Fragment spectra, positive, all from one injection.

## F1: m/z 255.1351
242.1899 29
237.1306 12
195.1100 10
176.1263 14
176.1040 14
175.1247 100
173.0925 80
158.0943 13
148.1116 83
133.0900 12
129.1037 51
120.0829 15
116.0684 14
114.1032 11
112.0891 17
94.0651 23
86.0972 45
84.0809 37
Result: Best ion formula, uncertain: C12H19N2O4+. Eluted at 1.4 min.
Peak assignments: 84.0809 = C5H10N+; 86.0972 = C5H12N+; 94.0651 = C6H8N+; 129.1037 = C6H13N2O+; 133.0900 = C9H11N+•; 148.1116 = C10H14N+; 173.0925 = C7H13N2O3+; 175.1247 = C11H15N2+

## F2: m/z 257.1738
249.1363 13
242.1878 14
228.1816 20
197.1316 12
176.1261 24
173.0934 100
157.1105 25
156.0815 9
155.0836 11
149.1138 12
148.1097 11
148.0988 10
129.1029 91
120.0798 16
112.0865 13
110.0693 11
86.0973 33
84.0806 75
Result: By mass alone: 112.0865 C5H10N3+, 86.0973 C5H12N+, 84.0806 C5H10N+. Possible markers: 86.0973 (leucine or isoleucine immonium), 84.0806 (lysine or pipecolate immonium). Eluted at 1.4 min.

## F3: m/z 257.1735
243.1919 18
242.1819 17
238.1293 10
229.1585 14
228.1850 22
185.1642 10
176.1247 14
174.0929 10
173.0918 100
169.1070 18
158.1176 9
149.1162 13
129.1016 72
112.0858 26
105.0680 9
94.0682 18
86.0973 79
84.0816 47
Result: By mass alone: 86.0973 C5H12N+, 84.0816 C5H10N+. Possible markers: 86.0973 (leucine or isoleucine immonium), 84.0816 (lysine or pipecolate immonium). Eluted at 1.4 min.

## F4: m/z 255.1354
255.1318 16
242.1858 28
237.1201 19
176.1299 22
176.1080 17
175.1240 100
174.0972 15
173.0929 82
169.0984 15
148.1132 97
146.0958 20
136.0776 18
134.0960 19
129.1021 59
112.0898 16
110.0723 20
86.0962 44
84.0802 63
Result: Best ion formula, uncertain: C12H19N2O4+. Eluted at 1.4 min.
Peak assignments: 84.0802 = C5H10N+; 86.0962 = C5H12N+; 129.1021 = C6H13N2O+; 134.0960 = C9H12N+; 148.1132 = C10H14N+; 169.0984 = C8H13N2O2+; 173.0929 = C7H13N2O3+; 175.1240 = C11H15N2+; 176.1080 = C11H14NO+

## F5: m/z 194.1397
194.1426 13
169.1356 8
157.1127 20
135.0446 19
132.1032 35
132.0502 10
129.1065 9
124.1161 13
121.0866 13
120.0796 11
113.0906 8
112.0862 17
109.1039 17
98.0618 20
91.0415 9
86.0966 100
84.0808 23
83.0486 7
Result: Best ion formula, uncertain: C9H16N5+. A better scan would help confirm this. Eluted at 1.4 min.

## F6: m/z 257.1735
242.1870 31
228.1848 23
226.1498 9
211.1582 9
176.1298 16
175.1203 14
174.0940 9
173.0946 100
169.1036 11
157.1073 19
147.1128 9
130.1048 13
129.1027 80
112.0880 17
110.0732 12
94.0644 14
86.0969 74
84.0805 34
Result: By mass alone: 86.0969 C5H12N+, 84.0805 C5H10N+. Possible markers: 86.0969 (leucine or isoleucine immonium), 84.0805 (lysine or pipecolate immonium). Eluted at 1.4 min.

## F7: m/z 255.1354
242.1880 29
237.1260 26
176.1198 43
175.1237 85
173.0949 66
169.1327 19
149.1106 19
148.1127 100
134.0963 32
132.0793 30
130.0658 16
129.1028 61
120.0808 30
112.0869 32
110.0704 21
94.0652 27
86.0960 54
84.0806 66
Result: Best ion formula, uncertain: C12H19N2O4+. Eluted at 1.4 min.
Peak assignments: 84.0806 = C5H10N+; 86.0960 = C5H12N+; 94.0652 = C6H8N+; 120.0808 = C8H10N+; 129.1028 = C6H13N2O+; 130.0658 = C9H8N+; 134.0963 = C9H12N+; 148.1127 = C10H14N+; 175.1237 = C11H15N2+

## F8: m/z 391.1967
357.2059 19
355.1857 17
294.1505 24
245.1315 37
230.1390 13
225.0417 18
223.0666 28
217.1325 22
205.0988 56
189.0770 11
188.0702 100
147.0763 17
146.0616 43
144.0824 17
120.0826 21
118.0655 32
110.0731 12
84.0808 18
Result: By mass alone: 147.0763 C5H11N2O3+, 118.0655 C8H8N+, 84.0808 C5H10N+. Possible markers: 84.0808 (lysine or pipecolate immonium). Eluted at 1.4 min.

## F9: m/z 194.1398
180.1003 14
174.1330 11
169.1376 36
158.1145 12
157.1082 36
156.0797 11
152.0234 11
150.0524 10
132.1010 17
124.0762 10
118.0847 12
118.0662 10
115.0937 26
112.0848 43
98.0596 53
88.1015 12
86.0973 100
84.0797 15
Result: Best ion formula, uncertain: C8H20NO4+. A better scan would help confirm this. Eluted at 1.4 min.

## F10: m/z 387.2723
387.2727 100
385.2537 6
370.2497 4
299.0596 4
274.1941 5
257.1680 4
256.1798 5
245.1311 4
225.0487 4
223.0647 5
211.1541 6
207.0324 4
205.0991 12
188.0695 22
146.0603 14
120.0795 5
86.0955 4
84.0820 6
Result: By mass alone: 84.0820 C5H10N+. Possible markers: 84.0820 (lysine or pipecolate immonium). Eluted at 1.4 min.

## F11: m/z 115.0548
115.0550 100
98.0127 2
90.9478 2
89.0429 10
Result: Best ion formula, uncertain: C9H7+. A better scan would help confirm this. Eluted at 1.4 min.

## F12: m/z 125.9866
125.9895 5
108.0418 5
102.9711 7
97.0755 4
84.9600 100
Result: Probably not a sample metabolite as such: calcium adduct ion, CaC3H4NO2+. Eluted at 1.4 min.

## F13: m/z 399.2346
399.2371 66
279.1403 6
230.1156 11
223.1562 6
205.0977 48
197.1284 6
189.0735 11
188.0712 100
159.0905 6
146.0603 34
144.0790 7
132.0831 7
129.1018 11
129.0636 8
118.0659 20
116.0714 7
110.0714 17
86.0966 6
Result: Tentatively Pyroglutamylisoleucylarginine, CCC(C)C(NC(=O)C1CCC(=O)N1)C(=O)NC(CCCN=C(N)N)C(=O)O or a related isomer (C17H30N6O5, [M+H]+). Eluted at 1.4 min.
Peak assignments: 86.0966 = C5H12N+; 110.0714 = C5H8N3+; 116.0714 = C5H10NO2+; 118.0659 = C8H8N+; 129.1018 = C6H13N2O+; 146.0603 = C9H8NO+; 188.0712 = C11H10NO2+; 197.1284 = C10H17N2O2+; 205.0977 = C11H13N2O2+; 399.2371 = C17H31N6O5+ (precursor)

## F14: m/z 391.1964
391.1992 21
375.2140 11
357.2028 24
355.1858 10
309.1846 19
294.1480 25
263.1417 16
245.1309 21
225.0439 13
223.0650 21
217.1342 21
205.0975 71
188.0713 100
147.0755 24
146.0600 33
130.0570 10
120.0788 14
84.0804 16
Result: By mass alone: 84.0804 C5H10N+. Possible markers: 84.0804 (lysine or pipecolate immonium). Eluted at 1.4 min.

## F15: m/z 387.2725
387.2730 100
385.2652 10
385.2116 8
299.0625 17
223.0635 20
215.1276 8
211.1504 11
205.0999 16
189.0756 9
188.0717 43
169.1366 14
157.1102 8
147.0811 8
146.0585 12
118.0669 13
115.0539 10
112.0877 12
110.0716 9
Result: Composition C17H35N6O4+; not identified further. A better scan would help confirm this. Eluted at 1.4 min.

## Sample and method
Source: Paraeggerthella hongkongensis
Acquired on: maXis
Study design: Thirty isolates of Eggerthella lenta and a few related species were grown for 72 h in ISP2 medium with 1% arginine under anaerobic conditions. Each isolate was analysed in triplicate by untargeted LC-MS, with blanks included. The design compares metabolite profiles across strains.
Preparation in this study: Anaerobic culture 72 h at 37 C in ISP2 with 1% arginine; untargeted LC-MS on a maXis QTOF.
Sample metadata: medium: ISP2 with 1% arginine; method: maXis; time: 72 h; strain: RC22A; setting: anaerobic, 37 C
Study: UCSF E lenta cultures of 30 isolates
